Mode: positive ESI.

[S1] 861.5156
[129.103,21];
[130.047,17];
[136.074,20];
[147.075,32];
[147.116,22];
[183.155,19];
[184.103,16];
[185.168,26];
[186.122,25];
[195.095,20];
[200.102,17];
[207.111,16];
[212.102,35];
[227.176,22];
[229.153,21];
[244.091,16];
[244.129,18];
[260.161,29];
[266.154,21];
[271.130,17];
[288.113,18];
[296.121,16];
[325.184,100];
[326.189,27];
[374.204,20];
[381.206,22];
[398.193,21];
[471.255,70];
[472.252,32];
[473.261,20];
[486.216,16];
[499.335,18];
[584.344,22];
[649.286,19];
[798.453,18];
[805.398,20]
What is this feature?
Low-mass fragments fit 147.116 C11H15+, 129.103 C6H13N2O+. Retention 2.8 min.

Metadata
Organism: Homo sapiens
Mass spectrometer: maXis
Sample: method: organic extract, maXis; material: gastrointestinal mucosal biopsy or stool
Data set: Human dataset
